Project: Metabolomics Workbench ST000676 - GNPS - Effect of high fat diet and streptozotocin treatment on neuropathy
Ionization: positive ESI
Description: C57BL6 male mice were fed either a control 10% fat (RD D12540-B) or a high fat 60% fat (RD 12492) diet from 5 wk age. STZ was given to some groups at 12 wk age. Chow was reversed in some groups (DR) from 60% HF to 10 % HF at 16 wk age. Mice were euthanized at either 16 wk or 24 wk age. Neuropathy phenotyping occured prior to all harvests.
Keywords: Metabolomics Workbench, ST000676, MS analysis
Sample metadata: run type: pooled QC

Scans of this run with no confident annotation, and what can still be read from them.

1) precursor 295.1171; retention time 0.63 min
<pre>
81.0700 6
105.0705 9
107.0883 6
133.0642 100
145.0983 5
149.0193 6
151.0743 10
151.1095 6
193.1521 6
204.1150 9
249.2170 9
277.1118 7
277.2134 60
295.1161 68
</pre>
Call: Best ion formula, uncertain: C15H19O6+. A better scan would help confirm this.
Peak assignments: m/z 295.1161 C15H19O6+ (precursor); m/z 151.0743 C9H11O2+ (loss of C6H8O4); m/z 133.0642 C9H9O+ (loss of C6H10O5); m/z 105.0705 C8H9+ (loss of C7H10O6); m/z 81.0700 C6H9+

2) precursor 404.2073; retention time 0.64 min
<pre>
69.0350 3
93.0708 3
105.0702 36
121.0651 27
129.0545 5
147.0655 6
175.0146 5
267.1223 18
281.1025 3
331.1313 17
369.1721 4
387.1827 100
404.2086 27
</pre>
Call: C22H30NO6+; most likely C22H26O6 as [M+NH4]+. No structure assigned.

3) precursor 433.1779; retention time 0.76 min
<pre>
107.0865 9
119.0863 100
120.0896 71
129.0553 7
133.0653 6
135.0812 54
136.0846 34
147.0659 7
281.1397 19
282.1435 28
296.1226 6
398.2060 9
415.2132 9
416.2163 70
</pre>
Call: Low-mass fragments fit 135.0812 C9H11O+, 129.0553 C6H9O3+, 119.0863 C9H11+.

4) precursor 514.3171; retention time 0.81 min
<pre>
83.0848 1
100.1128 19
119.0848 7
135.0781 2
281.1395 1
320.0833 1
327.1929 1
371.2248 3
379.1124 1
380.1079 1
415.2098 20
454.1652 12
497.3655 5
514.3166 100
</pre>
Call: Low-mass fragments fit 119.0848 C9H11+, 100.1128 C6H14N+, 83.0848 C6H11+.

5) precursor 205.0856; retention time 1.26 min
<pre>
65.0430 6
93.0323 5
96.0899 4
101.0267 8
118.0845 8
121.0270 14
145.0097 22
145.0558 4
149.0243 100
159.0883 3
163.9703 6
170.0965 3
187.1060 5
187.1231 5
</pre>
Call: Composition C12H13O3+; not identified further. A better scan would help confirm this.
Peak assignments: m/z 149.0243 C8H5O3+ (loss of C4H8)
Candidates for C12H14O4 [M+H-H2O]+, with the chance of each: Monobutyl phthalate, CCCCOC(=O)c1ccccc1C(=O)O: 0.27; something else: 0.73

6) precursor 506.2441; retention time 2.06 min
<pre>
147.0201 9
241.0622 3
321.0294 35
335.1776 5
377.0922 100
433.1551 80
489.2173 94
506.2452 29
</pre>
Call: C23H42NO7P2+; most likely C23H38O7P2 as [M+NH4]+. No structure assigned.
Peak assignments: m/z 506.2452 C23H42NO7P2+ (precursor); m/z 489.2173 C23H39O7P2+ (loss of NH3); m/z 433.1551 C19H31O7P2+ (loss of C4H11N); m/z 377.0922 C15H23O7P2+ (loss of C8H19N); m/z 335.1776 C19H28O3P+ (loss of C4H14NO4P); m/z 321.0294 C11H15O7P2+ (loss of C12H27N); m/z 147.0201 C5H8O3P+
Candidates for C23H38O7P2 [M+NH4]+, with the chance of each: CC(C)(C)c1cc(C(C)(C)C)c(OP2OCC3(CO2)COP(=O)(O)OC3)c(C(C)(C)C)c1 (in silico): 0.18; something else: 0.82

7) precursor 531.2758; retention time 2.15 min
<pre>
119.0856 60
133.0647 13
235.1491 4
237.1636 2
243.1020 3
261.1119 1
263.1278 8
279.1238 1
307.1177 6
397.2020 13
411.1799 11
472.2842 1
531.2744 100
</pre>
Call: Best ion formula, uncertain: C33H39O6+. Another ion of the same compound would help confirm this.
Peak assignments: m/z 531.2744 C33H39O6+ (precursor); m/z 411.1799 C24H27O6+ (loss of C9H12); m/z 397.2020 C24H29O5+ (loss of C9H10O); m/z 307.1177 C16H19O6+; m/z 263.1278 C15H19O4+; m/z 243.1020 C15H15O3+; m/z 235.1491 C18H19+; m/z 133.0647 C9H9O+; m/z 119.0856 C9H11+

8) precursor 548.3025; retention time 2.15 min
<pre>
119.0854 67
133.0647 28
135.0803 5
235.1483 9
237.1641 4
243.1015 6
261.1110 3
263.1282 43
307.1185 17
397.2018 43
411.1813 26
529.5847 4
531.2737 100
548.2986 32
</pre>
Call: C33H42NO6+; most likely C33H38O6 as [M+NH4]+. No structure assigned.
Peak assignments: m/z 548.2986 C33H42NO6+ (precursor); m/z 531.2737 C33H39O6+ (loss of NH3); m/z 411.1813 C24H27O6+ (loss of C9H15N); m/z 397.2018 C24H29O5+ (loss of C9H13NO); m/z 307.1185 C16H19O6+; m/z 263.1282 C15H19O4+; m/z 243.1015 C15H15O3+; m/z 235.1483 C18H19+; m/z 135.0803 C9H11O+; m/z 133.0647 C9H9O+; m/z 119.0854 C9H11+

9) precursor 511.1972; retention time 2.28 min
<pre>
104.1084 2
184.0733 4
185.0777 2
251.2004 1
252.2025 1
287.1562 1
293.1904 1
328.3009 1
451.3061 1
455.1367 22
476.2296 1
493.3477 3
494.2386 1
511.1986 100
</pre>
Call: Best ion formula, uncertain: C23H38NaO7P2+. Another ion of the same compound would help confirm this.
Peak assignments: m/z 511.1986 C23H38NaO7P2+ (precursor); m/z 455.1367 C19H30NaO7P2+ (loss of C4H8); m/z 185.0777 C7H14NaO4+; m/z 184.0733 C9H12O4+•

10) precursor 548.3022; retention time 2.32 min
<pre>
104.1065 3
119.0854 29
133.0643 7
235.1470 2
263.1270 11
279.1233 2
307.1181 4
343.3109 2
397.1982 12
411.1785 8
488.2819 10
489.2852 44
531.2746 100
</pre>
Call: Best ion formula, uncertain: C33H42NO6+. A better scan would help confirm this.
Peak assignments: m/z 531.2746 C33H39O6+ (loss of NH3); m/z 489.2852 C31H39NO4+•; m/z 488.2819 C31H38NO4+ (loss of C2H4O2); m/z 411.1785 C24H27O6+ (loss of C9H15N); m/z 397.1982 C24H29O5+ (loss of C9H13NO); m/z 307.1181 C16H19O6+; m/z 263.1270 C15H19O4+; m/z 133.0643 C9H9O+; m/z 119.0854 C9H11+

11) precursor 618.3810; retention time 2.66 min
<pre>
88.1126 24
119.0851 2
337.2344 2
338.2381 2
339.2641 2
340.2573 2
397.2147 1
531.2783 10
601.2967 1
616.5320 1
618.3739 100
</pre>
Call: Low-mass fragments fit 119.0851 C9H11+, 88.1126 C5H14N+.

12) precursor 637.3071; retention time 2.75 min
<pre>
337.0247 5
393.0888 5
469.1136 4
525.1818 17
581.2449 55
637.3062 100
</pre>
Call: Best ion formula, uncertain: C33H51O8P2+. Another ion of the same compound would help confirm this.
Peak assignments: m/z 637.3062 C33H51O8P2+ (precursor); m/z 581.2449 C29H43O8P2+ (loss of C4H8); m/z 525.1818 C25H35O8P2+ (loss of C8H16)

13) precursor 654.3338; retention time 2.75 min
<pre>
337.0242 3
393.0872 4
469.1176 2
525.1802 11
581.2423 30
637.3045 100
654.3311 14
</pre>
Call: Tentatively CC(C)(C)c1ccc(OP2(=O)OCC3(CO2)COP(=O)(Oc2ccc(C(C)(C)C)cc2C(C)(C)C)OC3)c(C(C)(C)C)c1 (C33H50O8P2, [M+NH4]+).
Peak assignments: m/z 654.3311 C33H54NO8P2+ (precursor); m/z 637.3045 C33H51O8P2+ (loss of NH3); m/z 581.2423 C29H43O8P2+ (loss of C4H11N); m/z 525.1802 C25H35O8P2+ (loss of C8H19N)
Candidates for C33H50O8P2 [M+NH4]+, with the chance of each: CC(C)(C)c1ccc(OP2(=O)OCC3(CO2)COP(=O)(Oc2ccc(C(C)(C)C)cc2C(C)(C)C)OC3)c(C(C)(C)C)c1: 0.63; something else: 0.37

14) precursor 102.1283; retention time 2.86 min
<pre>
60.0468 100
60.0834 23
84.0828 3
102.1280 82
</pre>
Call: Best ion formula, uncertain: C6H16N+.

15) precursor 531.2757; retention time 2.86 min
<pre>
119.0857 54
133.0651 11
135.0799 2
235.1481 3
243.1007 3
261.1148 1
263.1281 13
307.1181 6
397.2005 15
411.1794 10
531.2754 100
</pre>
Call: Best ion formula, uncertain: C33H39O6+. Another ion of the same compound would help confirm this.
Peak assignments: m/z 531.2754 C33H39O6+ (precursor); m/z 411.1794 C24H27O6+ (loss of C9H12); m/z 397.2005 C24H29O5+ (loss of C9H10O); m/z 307.1181 C16H19O6+; m/z 263.1281 C15H19O4+; m/z 243.1007 C15H15O3+; m/z 235.1481 C18H19+; m/z 133.0651 C9H9O+; m/z 119.0857 C9H11+

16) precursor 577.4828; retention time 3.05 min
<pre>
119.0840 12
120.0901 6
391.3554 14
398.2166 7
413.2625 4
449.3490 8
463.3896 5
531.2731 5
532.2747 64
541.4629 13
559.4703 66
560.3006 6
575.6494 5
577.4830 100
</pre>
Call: Best ion formula, uncertain: C36H65O5+. A better scan would help confirm this.
Peak assignments: m/z 577.4830 C36H65O5+ (precursor); m/z 559.4703 C36H63O4+ (loss of H2O); m/z 541.4629 C36H61O3+ (loss of 2 H2O); m/z 391.3554 C26H47O2+ (loss of C10H18O3)

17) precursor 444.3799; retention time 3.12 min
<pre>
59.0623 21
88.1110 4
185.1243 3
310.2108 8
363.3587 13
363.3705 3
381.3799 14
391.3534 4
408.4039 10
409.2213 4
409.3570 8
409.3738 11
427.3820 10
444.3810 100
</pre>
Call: Precursor loses HCl to 408.4039.

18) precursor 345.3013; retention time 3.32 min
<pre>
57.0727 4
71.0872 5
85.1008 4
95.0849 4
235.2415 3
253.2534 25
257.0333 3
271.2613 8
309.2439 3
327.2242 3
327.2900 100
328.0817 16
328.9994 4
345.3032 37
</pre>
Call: A weak lead: MG 17:0, C20H40O4, [M+H]+.
Peak assignments: m/z 345.3032 C20H41O4+ (precursor); m/z 327.2900 C20H39O3+ (loss of H2O); m/z 271.2613 C17H35O2+ (loss of C3H6O2); m/z 253.2534 C17H33O+ (loss of C3H8O3); m/z 95.0849 C7H11+

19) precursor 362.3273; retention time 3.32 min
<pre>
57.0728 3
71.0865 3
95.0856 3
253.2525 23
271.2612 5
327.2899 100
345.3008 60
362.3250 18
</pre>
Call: Likely the lipid MG 17:0 (C20H40O4, [M+NH4]+).
Peak assignments: m/z 362.3250 C20H44NO4+ (precursor); m/z 345.3008 C20H41O4+ (loss of NH3); m/z 327.2899 C20H39O3+ (loss of H2O + NH3); m/z 271.2612 C17H35O2+ (loss of C3H9NO2); m/z 253.2525 C17H33O+ (loss of C3H11NO3)

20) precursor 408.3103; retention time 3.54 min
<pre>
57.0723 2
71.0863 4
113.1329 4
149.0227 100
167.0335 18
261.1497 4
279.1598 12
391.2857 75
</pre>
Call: C24H42NO4+; most likely C24H38O4 as [M+NH4]+. No structure assigned.
Peak assignments: m/z 391.2857 C24H39O4+ (loss of NH3); m/z 279.1598 C16H23O4+ (loss of C8H19N); m/z 167.0335 C8H7O4+; m/z 149.0227 C8H5O3+; m/z 113.1329 C8H17+; m/z 71.0863 C5H11+
Candidates for C24H38O4 [M+NH4]+, with the chance of each: Bis(2-ethylhexyl) terephthalate, CCCCC(CC)COC(=O)c1ccc(C(=O)OCC(CC)CCCC)cc1: 0.30; bis(2-ethylhexyl) benzene-1,3-dicarboxylate, CCCCC(CC)COC(=O)c1cccc(C(=O)OCC(CC)CCCC)c1: 0.09; dioctyl benzene-1,4-dicarboxylate, CCCCCCCCOC(=O)c1ccc(C(=O)OCCCCCCCC)cc1: 0.06; bis(6-methylheptyl) benzene-1,3-dicarboxylate, CC(C)CCCCCOC(=O)c1cccc(C(=O)OCCCCCC(C)C)c1: 0.04; dioctyl benzene-1,3-dicarboxylate, CCCCCCCCOC(=O)c1cccc(C(=O)OCCCCCCCC)c1: 0.04; something else: 0.47

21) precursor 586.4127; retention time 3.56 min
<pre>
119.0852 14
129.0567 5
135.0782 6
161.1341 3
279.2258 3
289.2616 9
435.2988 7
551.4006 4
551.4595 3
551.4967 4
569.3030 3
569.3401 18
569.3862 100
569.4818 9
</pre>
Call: Precursor loses NH3 to 569.3862. Low-mass fragments fit 119.0852 C9H11+.

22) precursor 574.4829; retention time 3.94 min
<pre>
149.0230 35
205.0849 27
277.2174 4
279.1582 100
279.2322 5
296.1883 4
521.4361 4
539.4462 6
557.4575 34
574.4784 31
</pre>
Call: Best ion formula, uncertain: C36H64NO4+.
Peak assignments: m/z 574.4784 C36H64NO4+ (precursor); m/z 557.4575 C36H61O4+ (loss of NH3); m/z 539.4462 C36H59O3+ (loss of H2O + NH3); m/z 279.2322 C18H31O2+; m/z 279.1582 C16H23O4+; m/z 277.2174 C18H29O2+; m/z 205.0849 C12H13O3+; m/z 149.0230 C8H5O3+

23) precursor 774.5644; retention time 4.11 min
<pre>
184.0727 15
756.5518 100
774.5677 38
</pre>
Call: A weak lead: PS O-36:2, C42H80NO9P, [M+H]+.
Peak assignments: m/z 774.5677 C42H81NO9P+ (precursor); m/z 756.5518 C42H79NO8P+ (loss of H2O); m/z 184.0727 C5H15NO4P+

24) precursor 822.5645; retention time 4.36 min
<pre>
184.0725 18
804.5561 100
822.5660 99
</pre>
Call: Likely the lipid PC 38:6;O (C46H80NO9P, [M+H]+).
Peak assignments: m/z 822.5660 C46H81NO9P+ (precursor); m/z 804.5561 C46H79NO8P+ (loss of H2O); m/z 184.0725 C5H15NO4P+

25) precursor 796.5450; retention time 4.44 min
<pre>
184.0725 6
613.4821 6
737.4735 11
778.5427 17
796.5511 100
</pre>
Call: Best ion formula, uncertain: C42H80NNaO9P+. Another ion of the same compound would help confirm this.
Peak assignments: m/z 796.5511 C42H80NNaO9P+ (precursor); m/z 737.4735 C39H71NaO9P+ (loss of C3H9N)

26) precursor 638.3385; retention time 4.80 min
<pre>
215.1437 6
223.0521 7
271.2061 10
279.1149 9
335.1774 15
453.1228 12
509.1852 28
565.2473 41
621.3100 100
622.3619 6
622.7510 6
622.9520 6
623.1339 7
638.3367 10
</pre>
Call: Best ion formula, uncertain: C33H54NO7P2+.
Peak assignments: m/z 638.3367 C33H54NO7P2+ (precursor); m/z 621.3100 C33H51O7P2+ (loss of NH3); m/z 565.2473 C29H43O7P2+ (loss of C4H11N); m/z 509.1852 C25H35O7P2+ (loss of C8H19N); m/z 453.1228 C21H27O7P2+ (loss of C12H27N); m/z 271.2061 C19H27O+; m/z 223.0521 C11H12O3P+; m/z 215.1437 C15H19O+
Candidates for C33H50O7P2 [M+NH4]+, with the chance of each: CC(C)(C)c1ccc(OP2OCC3(CO2)COP(=O)(Oc2ccc(C(C)(C)C)cc2C(C)(C)C)OC3)c(C(C)(C)C)c1: 0.39; something else: 0.61

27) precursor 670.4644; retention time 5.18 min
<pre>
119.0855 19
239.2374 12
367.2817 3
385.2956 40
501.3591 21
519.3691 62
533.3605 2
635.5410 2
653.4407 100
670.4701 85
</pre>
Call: Best ion formula, uncertain: C40H64NO7+.
Peak assignments: m/z 670.4701 C40H64NO7+ (precursor); m/z 653.4407 C40H61O7+ (loss of NH3); m/z 519.3691 C31H51O6+ (loss of C9H13NO); m/z 501.3591 C31H49O5+ (loss of C9H15NO2); m/z 385.2956 C22H41O5+; m/z 239.2374 C16H31O+; m/z 119.0855 C9H11+

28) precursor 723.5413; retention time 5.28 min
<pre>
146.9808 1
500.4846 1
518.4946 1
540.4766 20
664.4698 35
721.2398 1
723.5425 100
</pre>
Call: A weak lead: SM 34:2;O2, C39H77N2O6P, [M+Na]+.
Peak assignments: m/z 723.5425 C39H77N2NaO6P+ (precursor); m/z 664.4698 C36H68NNaO6P+ (loss of C3H9N)

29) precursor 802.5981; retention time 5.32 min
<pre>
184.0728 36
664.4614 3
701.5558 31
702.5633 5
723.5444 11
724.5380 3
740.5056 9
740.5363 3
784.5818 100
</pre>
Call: A weak lead: PC 36:2;O, C44H84NO9P, [M+H]+. A better scan would help confirm this.
Peak assignments: m/z 784.5818 C44H83NO8P+ (loss of H2O); m/z 184.0728 C5H15NO4P+
